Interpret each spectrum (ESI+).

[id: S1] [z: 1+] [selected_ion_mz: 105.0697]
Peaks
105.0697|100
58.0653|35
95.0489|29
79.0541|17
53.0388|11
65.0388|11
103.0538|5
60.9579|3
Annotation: Ion formula C8H9+; adduct and structure open. Elutes at 3.2 min.

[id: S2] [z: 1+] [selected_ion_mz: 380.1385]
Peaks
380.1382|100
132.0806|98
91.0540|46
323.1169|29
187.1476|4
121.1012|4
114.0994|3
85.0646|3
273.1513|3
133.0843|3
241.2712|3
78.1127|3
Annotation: Likely Benzomalvin B, CN1C(=O)c2ccccc2-n2c(nc3ccccc3c2=O)C1=Cc1ccccc1 (C24H17N3O2, [M+H]+). Likely class: Pyrimidodiazepines. Elutes at 3.0 min.
Assigned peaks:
- 91.0540 = C7H7+ benzyl/tropylium
- 132.0806 = C9H10N+
- 323.1169 = C22H15N2O+ loss of C2H3NO
- 380.1382 = C24H18N3O2+ (precursor)
Chance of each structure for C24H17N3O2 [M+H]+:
- 0.72 Benzomalvin B, CN1C(=O)c2ccccc2-n2c(nc3ccccc3c2=O)C1=Cc1ccccc1
- 0.28 other

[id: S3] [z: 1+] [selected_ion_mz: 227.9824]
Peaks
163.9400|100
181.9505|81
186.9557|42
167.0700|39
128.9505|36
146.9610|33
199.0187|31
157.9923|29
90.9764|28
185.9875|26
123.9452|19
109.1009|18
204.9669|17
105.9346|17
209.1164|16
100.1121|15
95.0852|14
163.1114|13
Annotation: Probably not a sample metabolite as such: iron adduct ion, FeC6H8N2O4+. Elutes at 3.1 min.

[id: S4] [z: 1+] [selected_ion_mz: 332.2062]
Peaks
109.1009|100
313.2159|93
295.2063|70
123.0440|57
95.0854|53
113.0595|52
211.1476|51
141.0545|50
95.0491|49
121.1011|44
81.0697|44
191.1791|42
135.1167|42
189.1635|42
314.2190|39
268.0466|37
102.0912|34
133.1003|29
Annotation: Tentative composition C16H30NO6+. Elutes at 3.1 min.
Assigned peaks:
- 81.0697 = C6H9+
- 95.0491 = C6H7O+
- 95.0854 = C7H11+
- 109.1009 = C8H13+
- 113.0595 = C6H9O2+
- 121.1011 = C9H13+
- 123.0440 = C7H7O2+
- 133.1003 = C10H13+ loss of C6H17NO6
- 135.1167 = C10H15+ loss of C6H15NO6
- 141.0545 = C7H9O3+ loss of C9H21NO3
- 189.1635 = C14H21+ loss of C2H9NO6
- 191.1791 = C14H23+ loss of C2H7NO6

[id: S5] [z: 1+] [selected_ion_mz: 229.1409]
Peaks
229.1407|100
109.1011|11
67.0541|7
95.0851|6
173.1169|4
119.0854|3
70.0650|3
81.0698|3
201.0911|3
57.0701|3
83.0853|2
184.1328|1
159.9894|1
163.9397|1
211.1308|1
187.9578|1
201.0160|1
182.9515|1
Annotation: Losses from the precursor: H2O to 211.1308. By mass alone: 173.1169 C9H17O3+, 70.0650 C4H8N+, 57.0701 C4H9+. Possible markers: 70.0650 (proline immonium). Formula: undetermined. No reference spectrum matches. Elutes at 3.2 min.

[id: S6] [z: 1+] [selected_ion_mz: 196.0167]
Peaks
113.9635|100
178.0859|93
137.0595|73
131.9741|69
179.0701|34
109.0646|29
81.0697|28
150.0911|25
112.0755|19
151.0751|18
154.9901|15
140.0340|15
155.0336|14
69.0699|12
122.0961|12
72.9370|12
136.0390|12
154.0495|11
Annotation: Formula: undetermined. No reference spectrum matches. Elutes at 3.0 min.

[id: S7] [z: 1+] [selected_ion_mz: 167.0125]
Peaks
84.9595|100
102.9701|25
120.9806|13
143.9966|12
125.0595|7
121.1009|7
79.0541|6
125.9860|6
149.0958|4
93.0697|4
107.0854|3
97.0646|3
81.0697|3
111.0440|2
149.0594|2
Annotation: Likely inorganic or metal-containing ion. Elutes at 3.3 min.

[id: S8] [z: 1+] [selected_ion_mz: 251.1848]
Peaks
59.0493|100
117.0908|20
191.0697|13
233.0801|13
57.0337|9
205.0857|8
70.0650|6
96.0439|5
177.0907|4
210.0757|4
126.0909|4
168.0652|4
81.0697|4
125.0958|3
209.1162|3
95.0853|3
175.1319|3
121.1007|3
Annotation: Ion C12H27O5+, likely [M+H]+ of C12H26O5; structure open. Likely class: Organooxygen compounds. A better scan would help confirm this. Elutes at 3.2 min.
Assigned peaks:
- 57.0337 = C3H5O+ loss of C9H22O4
- 59.0493 = C3H7O+ loss of C9H20O4
- 117.0908 = C6H13O2+ loss of C6H14O3
Chance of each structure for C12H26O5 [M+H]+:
- 0.47 Tetrapropylene glycol, CC(O)COC(C)COC(C)COC(C)CO
- 0.04 CC(O)COC(C)COCC(C)OCC(C)O
- 0.03 CC(O)COCC(C)OC(C)COCC(C)O
- 0.46 other

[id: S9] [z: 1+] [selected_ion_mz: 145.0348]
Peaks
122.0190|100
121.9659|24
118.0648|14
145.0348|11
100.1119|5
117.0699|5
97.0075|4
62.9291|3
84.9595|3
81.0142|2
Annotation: Formula: undetermined. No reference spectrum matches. Elutes at 3.4 min.

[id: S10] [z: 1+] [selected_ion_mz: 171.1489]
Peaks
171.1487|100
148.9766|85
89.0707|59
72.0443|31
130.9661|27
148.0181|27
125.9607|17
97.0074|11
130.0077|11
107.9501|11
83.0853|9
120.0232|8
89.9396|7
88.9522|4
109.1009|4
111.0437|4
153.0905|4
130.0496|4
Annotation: Tentative composition C9H19N2O+. Elutes at 3.3 min.

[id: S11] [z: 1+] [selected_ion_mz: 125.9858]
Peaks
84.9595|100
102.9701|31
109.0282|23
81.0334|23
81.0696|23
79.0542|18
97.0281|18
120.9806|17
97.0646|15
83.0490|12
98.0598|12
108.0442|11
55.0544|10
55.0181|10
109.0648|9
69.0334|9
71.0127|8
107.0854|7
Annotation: Formula: undetermined. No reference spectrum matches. Elutes at 3.2 min.

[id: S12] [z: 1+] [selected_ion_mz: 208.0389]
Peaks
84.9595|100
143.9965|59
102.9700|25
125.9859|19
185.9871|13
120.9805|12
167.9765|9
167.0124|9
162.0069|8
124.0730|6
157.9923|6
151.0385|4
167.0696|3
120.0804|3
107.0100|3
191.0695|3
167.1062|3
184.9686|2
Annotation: Probably not a sample metabolite as such: calcium adduct ion, CaC7H10N3O2+. Elutes at 3.4 min.

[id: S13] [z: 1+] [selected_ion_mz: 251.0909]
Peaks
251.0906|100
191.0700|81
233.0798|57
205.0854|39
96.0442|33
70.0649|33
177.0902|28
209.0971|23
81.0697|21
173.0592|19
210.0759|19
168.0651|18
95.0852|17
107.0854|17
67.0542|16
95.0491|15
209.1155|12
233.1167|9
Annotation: Losses from the precursor: H2O to 233.0798, CH2O2 to 205.0854, C2H4O2 to 191.0700, C2H2O3 to 177.0902. By mass alone: 107.0854 C8H11+, 96.0442 C5H6NO+, 95.0852 C7H11+, 95.0491 C6H7O+, 81.0697 C6H9+, 70.0649 C4H8N+, 67.0542 C5H7+. Possible markers: 70.0649 (proline immonium). Formula: undetermined. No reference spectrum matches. Elutes at 3.0 min.

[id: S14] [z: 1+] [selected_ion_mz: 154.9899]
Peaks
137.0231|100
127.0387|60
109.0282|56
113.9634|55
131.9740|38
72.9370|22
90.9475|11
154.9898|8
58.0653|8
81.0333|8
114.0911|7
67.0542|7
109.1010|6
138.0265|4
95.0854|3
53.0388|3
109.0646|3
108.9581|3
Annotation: Probably not a sample metabolite as such: iron adduct ion, FeC4H7N2O+. A better scan would help confirm this. Elutes at 3.1 min.

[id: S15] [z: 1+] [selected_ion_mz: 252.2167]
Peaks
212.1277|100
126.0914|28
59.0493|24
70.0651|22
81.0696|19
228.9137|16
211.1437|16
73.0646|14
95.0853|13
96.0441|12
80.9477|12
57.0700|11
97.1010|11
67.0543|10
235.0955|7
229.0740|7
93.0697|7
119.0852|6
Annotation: Tentative composition C12H30NO4+. A better scan would help confirm this. Elutes at 3.1 min.

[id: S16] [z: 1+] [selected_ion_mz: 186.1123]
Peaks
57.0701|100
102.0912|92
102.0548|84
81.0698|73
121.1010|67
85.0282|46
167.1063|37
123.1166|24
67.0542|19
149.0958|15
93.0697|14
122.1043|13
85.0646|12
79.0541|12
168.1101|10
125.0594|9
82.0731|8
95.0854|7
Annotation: Ion C9H16NO3+, likely [M+H]+ of C9H15NO3; structure open. Elutes at 3.1 min.
Assigned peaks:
- 57.0701 = C4H9+ loss of C5H7NO3
- 67.0542 = C5H7+ loss of C4H9NO3
- 79.0541 = C6H7+ loss of C3H9NO3
- 81.0698 = C6H9+ loss of C3H7NO3
- 85.0282 = C4H5O2+ loss of C5H11NO
- 85.0646 = C5H9O+ loss of C4H7NO2
- 93.0697 = C7H9+ loss of C2H7NO3
- 95.0854 = C7H11+ loss of C2H5NO3
- 102.0548 = C4H8NO2+ loss of C5H8O
- 102.0912 = C5H12NO+ loss of C4H4O2
- 125.0594 = C7H9O2+ loss of C2H7NO
Chance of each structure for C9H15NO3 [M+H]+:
- 0.07 CC(=O)CC(=O)NC(=O)CC(C)C (in silico)
- 0.06 2-methyl-N-(3-oxobutanoyl)butanamide, CCC(C)C(=O)NC(=O)CC(C)=O
- 0.04 N-(3-oxobutanoyl)pentanamide, CCCCC(=O)NC(=O)CC(C)=O
- 0.83 other

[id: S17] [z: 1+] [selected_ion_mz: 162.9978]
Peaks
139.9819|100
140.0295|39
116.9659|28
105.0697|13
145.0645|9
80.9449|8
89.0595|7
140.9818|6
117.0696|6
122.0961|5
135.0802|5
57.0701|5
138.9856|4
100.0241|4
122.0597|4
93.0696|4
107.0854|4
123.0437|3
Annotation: Likely inorganic or metal-containing ion. A better scan would help confirm this. Elutes at 3.3 min.

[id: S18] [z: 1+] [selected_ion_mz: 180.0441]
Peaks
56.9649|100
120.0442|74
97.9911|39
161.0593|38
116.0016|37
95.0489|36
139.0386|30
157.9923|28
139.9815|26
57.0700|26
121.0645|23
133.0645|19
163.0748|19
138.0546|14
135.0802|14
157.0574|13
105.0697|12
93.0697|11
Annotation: By mass alone: 105.0697 C8H9+, 57.0700 C4H9+. Formula: undetermined. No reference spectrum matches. Elutes at 3.2 min.

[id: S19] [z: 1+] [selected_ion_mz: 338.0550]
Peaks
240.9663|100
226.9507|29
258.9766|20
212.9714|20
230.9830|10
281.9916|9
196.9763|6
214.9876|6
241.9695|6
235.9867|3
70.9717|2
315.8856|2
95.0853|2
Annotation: Likely inorganic or metal-containing ion. Elutes at 3.1 min.

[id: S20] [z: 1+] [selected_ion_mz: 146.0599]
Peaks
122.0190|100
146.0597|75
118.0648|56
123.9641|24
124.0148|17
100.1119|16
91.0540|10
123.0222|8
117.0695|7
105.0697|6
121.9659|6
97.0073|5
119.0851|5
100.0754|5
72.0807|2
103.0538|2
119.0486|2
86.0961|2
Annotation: Tentative composition C9H8NO+. Some main peaks are unassigned, so the spectrum may be mixed. Elutes at 3.3 min.

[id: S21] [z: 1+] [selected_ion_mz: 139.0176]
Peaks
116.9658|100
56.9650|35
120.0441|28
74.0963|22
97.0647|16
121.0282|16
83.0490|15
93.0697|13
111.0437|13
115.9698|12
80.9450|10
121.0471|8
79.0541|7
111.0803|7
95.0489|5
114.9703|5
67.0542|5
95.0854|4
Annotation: Formula: undetermined. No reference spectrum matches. Elutes at 3.3 min.

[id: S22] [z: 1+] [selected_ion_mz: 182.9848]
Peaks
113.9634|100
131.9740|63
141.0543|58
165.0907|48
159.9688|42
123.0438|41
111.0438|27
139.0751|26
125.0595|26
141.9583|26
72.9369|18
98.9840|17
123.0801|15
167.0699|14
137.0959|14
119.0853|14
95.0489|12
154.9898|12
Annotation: Probably not a sample metabolite as such: iron adduct ion, FeC5H7N2O2+. Elutes at 3.4 min.

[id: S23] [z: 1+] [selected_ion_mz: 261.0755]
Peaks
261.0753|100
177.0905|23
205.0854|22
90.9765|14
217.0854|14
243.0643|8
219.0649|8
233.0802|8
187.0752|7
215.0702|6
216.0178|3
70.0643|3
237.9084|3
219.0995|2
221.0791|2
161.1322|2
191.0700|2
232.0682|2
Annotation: Losses from the precursor: H2O to 243.0643, CO to 233.0802, C2H2O to 219.0649, CO2 to 217.0854. Formula: undetermined. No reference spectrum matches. Elutes at 3.1 min.

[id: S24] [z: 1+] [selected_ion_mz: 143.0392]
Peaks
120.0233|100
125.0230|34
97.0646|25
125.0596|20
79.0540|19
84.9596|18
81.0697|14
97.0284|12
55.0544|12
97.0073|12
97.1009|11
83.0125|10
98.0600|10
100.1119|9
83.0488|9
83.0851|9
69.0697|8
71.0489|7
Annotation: By mass alone: 98.0600 C5H8NO+, 97.0646 C6H9O+, 83.0488 C5H7O+, 81.0697 C6H9+, 79.0540 C6H7+, 71.0489 C4H7O+, 69.0697 C5H9+, 55.0544 C4H7+. Formula: undetermined. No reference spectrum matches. Elutes at 3.2 min.

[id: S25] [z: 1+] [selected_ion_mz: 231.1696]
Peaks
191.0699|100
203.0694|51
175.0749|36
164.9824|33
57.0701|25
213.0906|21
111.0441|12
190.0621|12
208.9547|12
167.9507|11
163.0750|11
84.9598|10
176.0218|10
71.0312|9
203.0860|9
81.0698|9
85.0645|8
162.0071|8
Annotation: Tentative composition C11H23N2O3+. A better scan would help confirm this. Elutes at 3.0 min.

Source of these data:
Acquired on: Q Exactive
This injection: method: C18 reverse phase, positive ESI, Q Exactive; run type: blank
Study: Chemical and Genetic Fungal Diversity
MassIVE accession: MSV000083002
